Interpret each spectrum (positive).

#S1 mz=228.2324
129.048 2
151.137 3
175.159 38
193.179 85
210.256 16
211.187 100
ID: Ion formula C14H30NO+; adduct and structure open. A better scan would help confirm this. Much of the strong signal is not assigned to this ion. tR 577 s.

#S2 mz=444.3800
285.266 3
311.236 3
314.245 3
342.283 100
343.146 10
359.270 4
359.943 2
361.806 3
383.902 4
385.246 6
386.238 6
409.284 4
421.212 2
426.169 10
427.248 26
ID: Tentative composition C24H50N3O4+. A better scan would help confirm this. Much of the strong signal is not assigned to this ion. tR 585 s.

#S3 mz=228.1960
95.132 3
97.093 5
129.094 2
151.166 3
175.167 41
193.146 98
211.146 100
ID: Tentative composition C13H26NO2+. A better scan would help confirm this. Much of the strong signal is not assigned to this ion. tR 585 s.

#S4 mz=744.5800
97.101 7 C7H13+
111.117 6 C8H15+
117.091 12 C6H13O2+
125.133 2
131.071 5 C6H11O3+
133.086 100 C6H13O3+
135.102 3
161.117 3
175.097 4
177.112 36 C8H17O4+
221.139 6 C10H21O5+
265.165 2
269.284 2
313.311 6 C20H41O2+
357.337 2
744.578 2 C38H82NO12+ precursor
ID: Tentatively CCCCCCCCCCCCCCCCOCCOCCOCCOCCOCCOCCOCCOCCOCCOCCOCCO or a related isomer (C38H78O12, [M+NH4]+). Confidence 0.62. tR 585 s.
Structure candidates for C38H78O12 [M+NH4]+, most likely first: CCCCCCCCCCCCCCCCOCCOCCOCCOCCOCCOCCOCCOCCOCCOCCOCCO: 0.62; none of these: 0.38

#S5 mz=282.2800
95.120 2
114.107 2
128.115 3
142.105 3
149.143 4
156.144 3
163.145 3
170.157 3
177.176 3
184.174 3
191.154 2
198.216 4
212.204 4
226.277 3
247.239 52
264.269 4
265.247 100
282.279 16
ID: Ion formula C18H36NO+; adduct and structure open. A better scan would help confirm this. Much of the strong signal is not assigned to this ion. tR 589 s.

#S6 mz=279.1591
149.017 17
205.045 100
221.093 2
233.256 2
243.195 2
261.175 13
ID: Ion formula C16H23O4+; adduct and structure open. A better scan would help confirm this. Much of the strong signal is not assigned to this ion. tR 599 s.

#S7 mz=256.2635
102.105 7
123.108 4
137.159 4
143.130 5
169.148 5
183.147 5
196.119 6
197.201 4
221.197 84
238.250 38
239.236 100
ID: Tentative composition C16H34NO+. tR 600 s.

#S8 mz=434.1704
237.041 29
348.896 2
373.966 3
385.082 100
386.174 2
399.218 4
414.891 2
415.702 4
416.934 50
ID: Tentative composition C22H26F2N3O2S+. A better scan would help confirm this. Much of the strong signal is not assigned to this ion. tR 607 s.

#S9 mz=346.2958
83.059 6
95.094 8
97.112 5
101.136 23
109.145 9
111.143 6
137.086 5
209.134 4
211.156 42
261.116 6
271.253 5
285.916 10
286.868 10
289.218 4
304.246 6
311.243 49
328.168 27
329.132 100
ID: Tentative composition C19H40NO4+. A better scan would help confirm this. Much of the strong signal is not assigned to this ion. tR 610 s.

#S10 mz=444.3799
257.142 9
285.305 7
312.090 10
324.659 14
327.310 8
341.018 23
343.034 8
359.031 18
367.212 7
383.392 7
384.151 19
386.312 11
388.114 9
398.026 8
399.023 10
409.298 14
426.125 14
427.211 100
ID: Reads as siloxane background ion. A better scan would help confirm this. Confidence 0.93. tR 611 s.

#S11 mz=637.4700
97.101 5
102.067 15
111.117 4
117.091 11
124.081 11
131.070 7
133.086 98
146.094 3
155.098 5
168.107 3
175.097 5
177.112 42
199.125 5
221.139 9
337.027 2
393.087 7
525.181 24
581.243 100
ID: Low-mass fragments fit 133.086 C6H13O3+, 131.070 C6H11O3+, 117.091 C6H13O2+, 97.101 C7H13+. tR 616 s.

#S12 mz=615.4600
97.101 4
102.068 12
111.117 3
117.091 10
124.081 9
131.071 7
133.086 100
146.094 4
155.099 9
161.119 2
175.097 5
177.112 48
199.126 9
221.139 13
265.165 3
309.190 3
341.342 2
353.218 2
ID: Low-mass fragments fit 133.086 C6H13O3+, 131.071 C6H11O3+, 117.091 C6H13O2+. tR 618 s.

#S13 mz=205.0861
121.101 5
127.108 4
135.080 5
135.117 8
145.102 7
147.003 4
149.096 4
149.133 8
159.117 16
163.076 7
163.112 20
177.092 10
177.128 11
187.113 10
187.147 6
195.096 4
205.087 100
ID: Tentative composition C12H13O3+. A better scan would help confirm this. tR 630 s.

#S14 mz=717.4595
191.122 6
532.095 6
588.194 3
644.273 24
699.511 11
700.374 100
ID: Tentative composition C42H61N4O6+. A better scan would help confirm this. Much of the strong signal is not assigned to this ion. tR 633 s.

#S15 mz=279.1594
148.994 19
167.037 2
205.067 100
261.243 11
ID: Ion formula C16H23O4+; adduct and structure open. A better scan would help confirm this. Much of the strong signal is not assigned to this ion. tR 635 s.

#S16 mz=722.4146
191.144 2 C13H19O+
213.126 16 C13H18NaO+
532.279 46
722.416 100 C42H57N3NaO6+ precursor
ID: Tentatively Antioxidant TH-1790, Cc1cc(C(C)(C)C)c(O)c(C)c1Cn1c(=O)n(Cc2c(C)cc(C(C)(C)C)c(O)c2C)c(=O)n(Cc2c(C)cc(C(C)(C)C)c(O)c2C)c1=O (C42H57N3O6, [M+Na]+). Likely class: Benzene and substituted derivatives. Confidence 0.57. tR 637 s.
Structure candidates for C42H57N3O6 [M+Na]+, most likely first: Antioxidant TH-1790, Cc1cc(C(C)(C)C)c(O)c(C)c1Cn1c(=O)n(Cc2c(C)cc(C(C)(C)C)c(O)c2C)c(=O)n(Cc2c(C)cc(C(C)(C)C)c(O)c2C)c1=O: 0.57; CCc1cc(Cn2c(=O)n(Cc3cc(CC)c(O)c(C(C)(C)C)c3)c(=O)n(Cc3cc(CC)c(O)c(C(C)(C)C)c3)c2=O)cc(C(C)(C)C)c1O: 0.04; CC(C)c1cc(Cn2c(=O)n(Cc3cc(C(C)C)c(O)c(C(C)C)c3)c(=O)n(Cc3cc(C(C)C)c(O)c(C(C)C)c3)c2=O)cc(C(C)C)c1O: 0.04; none of these: 0.35

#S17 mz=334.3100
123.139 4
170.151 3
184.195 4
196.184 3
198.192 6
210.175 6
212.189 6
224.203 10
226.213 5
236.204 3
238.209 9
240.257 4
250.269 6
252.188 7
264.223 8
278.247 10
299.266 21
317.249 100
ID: Tentative composition C22H40NO+. A better scan would help confirm this. Much of the strong signal is not assigned to this ion. tR 641 s.

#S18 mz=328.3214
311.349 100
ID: Ion formula C20H42NO2+; adduct and structure open. A better scan would help confirm this. Much of the strong signal is not assigned to this ion. tR 643 s.

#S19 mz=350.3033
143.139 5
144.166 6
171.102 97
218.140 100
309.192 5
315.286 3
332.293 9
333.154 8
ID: Tentative composition C20H41NNaO2+. Another ion of the same compound would help confirm this. tR 653 s.

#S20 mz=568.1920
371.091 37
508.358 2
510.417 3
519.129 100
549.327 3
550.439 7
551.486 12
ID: Reads as siloxane background ion. A better scan would help confirm this. Confidence 0.93. tR 666 s.

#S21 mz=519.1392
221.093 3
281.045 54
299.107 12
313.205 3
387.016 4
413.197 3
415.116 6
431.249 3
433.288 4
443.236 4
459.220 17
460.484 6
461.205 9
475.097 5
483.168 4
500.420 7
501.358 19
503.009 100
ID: Reads as siloxane background ion. A better scan would help confirm this. Confidence 0.93. tR 671 s.

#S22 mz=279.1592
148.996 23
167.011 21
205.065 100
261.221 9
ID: Ion formula C16H23O4+; adduct and structure open. A better scan would help confirm this. Much of the strong signal is not assigned to this ion. tR 678 s.

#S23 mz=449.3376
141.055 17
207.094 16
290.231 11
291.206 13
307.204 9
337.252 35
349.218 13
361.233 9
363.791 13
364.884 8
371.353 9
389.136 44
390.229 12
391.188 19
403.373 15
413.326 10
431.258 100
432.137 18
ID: Tentative composition C26H45N2O4+. tR 685 s.

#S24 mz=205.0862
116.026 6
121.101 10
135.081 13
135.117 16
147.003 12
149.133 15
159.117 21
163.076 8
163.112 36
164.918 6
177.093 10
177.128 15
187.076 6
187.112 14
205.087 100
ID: Tentative composition C12H13O3+. A better scan would help confirm this. tR 690 s.

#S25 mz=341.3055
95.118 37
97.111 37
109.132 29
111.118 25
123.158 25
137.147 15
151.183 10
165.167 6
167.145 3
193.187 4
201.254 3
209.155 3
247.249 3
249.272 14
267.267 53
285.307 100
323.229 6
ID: Ion formula C21H41O3+; adduct and structure open. A better scan would help confirm this. tR 699 s.

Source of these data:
Instrument: LTQ Velos ETD
This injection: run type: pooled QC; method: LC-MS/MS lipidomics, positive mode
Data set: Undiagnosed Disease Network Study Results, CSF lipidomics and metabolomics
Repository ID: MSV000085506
